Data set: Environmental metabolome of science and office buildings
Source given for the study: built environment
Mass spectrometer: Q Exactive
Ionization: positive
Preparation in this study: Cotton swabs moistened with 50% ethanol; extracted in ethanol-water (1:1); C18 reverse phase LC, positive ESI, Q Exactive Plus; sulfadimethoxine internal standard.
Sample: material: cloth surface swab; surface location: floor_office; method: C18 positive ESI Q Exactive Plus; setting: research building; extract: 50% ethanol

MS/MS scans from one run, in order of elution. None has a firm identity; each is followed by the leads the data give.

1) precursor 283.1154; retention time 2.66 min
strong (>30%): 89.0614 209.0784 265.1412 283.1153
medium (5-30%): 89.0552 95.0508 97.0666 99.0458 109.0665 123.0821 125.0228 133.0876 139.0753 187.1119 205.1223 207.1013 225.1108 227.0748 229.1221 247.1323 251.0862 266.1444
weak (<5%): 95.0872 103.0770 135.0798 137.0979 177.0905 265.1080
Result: Best ion formula, uncertain: C12H20NaO6+.

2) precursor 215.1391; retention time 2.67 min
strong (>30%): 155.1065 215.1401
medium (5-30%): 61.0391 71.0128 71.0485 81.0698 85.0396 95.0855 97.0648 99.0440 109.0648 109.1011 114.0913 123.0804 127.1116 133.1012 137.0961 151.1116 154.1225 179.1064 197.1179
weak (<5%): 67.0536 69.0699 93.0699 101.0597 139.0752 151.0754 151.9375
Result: C10H19N2O3+; most likely C10H18N2O3 as [M+H]+. No structure assigned.
Peaks: 67.0536 C5H7+; 69.0699 C5H9+; 71.0128 C3H3O2+; 71.0485 C4H7O+; 81.0698 C6H9+; 85.0396 C3H5N2O+; 93.0699 C7H9+; 95.0855 C7H11+; 97.0648 C6H9O+; 99.0440 C5H7O2+; 101.0597 C5H9O2+; 109.0648 C7H9O+; 109.1011 C8H13+; 114.0913 C6H12NO+; 123.0804 C8H11O+ (C2H8N2O2 lost); 127.1116 C8H15O+ (C2H4N2O2 lost); 137.0961 C9H13O+ (CH6N2O2 lost); 139.0752 C8H11O2+ (C2H8N2O lost); 151.0754 C9H11O2+ (CH8N2O lost); 154.1225 C9H16NO+ (CH3NO2 lost); 155.1065 C9H15O2+ (CH4N2O lost); 215.1401 C10H19N2O3+ (precursor)

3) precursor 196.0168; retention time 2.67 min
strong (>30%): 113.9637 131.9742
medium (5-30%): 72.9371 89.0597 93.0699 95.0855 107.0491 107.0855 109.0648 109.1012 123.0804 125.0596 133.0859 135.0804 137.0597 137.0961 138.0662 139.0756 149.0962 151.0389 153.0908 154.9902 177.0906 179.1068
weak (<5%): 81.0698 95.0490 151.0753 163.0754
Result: Likely iron adduct ion: FeC6H10N3O+.

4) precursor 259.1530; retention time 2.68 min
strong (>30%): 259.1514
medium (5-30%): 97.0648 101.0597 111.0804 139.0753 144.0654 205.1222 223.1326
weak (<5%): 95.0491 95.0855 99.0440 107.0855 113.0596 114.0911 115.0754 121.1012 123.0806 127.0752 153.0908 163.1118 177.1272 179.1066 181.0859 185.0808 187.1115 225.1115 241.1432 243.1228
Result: Mass differences fit H2O to 241.1432, 2 H2O to 223.1326, 3 H2O to 205.1222. Small ions: 127.0752 C7H11O2+, 123.0806 C8H11O+, 121.1012 C9H13+, 115.0754 C6H11O2+, 114.0911 C6H12NO+, 113.0596 C6H9O2+, 111.0804 C7H11O+, 107.0855 C8H11+, 101.0597 C5H9O2+, 99.0440 C5H7O2+, 97.0648 C6H9O+, 95.0855 C7H11+, 95.0491 C6H7O+.

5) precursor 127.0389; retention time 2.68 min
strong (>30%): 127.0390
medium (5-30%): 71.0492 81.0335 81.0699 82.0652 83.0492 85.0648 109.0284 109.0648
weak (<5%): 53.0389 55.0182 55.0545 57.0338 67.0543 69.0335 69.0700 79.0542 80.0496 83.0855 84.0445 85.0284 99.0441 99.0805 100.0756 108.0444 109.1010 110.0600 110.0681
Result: Ion formula C6H7O3+; adduct and structure open.

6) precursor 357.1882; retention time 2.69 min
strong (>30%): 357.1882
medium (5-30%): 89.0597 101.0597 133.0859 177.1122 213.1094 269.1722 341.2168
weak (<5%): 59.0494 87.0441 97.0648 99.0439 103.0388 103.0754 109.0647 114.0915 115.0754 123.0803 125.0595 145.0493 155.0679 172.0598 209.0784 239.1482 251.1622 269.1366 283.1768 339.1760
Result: Best ion formula, uncertain: C16H30NaO7+. This scan alone may not settle the call.
Peaks: 59.0494 C3H7O+; 87.0441 C4H7O2+; 89.0597 C4H9O2+; 97.0648 C6H9O+; 99.0439 C5H7O2+; 101.0597 C5H9O2+; 103.0388 C4H7O3+; 103.0754 C5H11O2+; 109.0647 C7H9O+; 115.0754 C6H11O2+; 123.0803 C8H11O+; 125.0595 C7H9O2+; 133.0859 C6H13O3+; 145.0493 C6H9O4+; 155.0679 C6H12NaO3+; 177.1122 C8H17O4+; 209.0784 C9H14NaO4+; 213.1094 C9H18NaO4+; 239.1482 C10H23O6+; 251.1622 C13H24NaO3+; 269.1366 C12H22NaO5+ (C4H8O2 lost); 269.1722 C13H26NaO4+ (C3H4O3 lost); 357.1882 C16H30NaO7+ (precursor)

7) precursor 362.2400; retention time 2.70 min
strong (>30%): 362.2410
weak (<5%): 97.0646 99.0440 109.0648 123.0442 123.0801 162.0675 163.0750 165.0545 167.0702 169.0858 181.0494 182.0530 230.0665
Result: C18H33N3NaO3+; most likely C18H33N3O3 as [M+Na]+. No structure assigned. Another ion of the same compound would help confirm this.
Peaks: 97.0646 C6H9O+; 99.0440 C5H7O2+; 109.0648 C7H9O+; 123.0442 C7H7O2+; 123.0801 C8H11O+; 162.0675 C10H10O2+•; 163.0750 C10H11O2+; 165.0545 C9H9O3+; 167.0702 C9H11O3+; 169.0858 C9H13O3+; 362.2410 C18H33N3NaO3+ (precursor)

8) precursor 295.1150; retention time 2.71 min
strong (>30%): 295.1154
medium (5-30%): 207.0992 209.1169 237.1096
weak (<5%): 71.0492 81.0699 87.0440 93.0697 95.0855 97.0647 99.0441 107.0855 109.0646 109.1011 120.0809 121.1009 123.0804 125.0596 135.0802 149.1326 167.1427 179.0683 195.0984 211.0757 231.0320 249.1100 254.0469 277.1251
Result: Mass differences fit CH2O2 to 249.1100. Small ions: 167.1427 C11H19O+, 135.0802 C9H11O+, 125.0596 C7H9O2+, 123.0804 C8H11O+, 121.1009 C9H13+, 120.0809 C8H10N+, 109.1011 C8H13+, 109.0646 C7H9O+, 107.0855 C8H11+, 99.0441 C5H7O2+, 97.0647 C6H9O+, 95.0855 C7H11+, 93.0697 C7H9+, 87.0440 C4H7O2+, 81.0699 C6H9+, 71.0492 C4H7O+. Tentative formulas, best first: C13H20NaO6+ 0.30; C13H18F3O4+ 0.11.
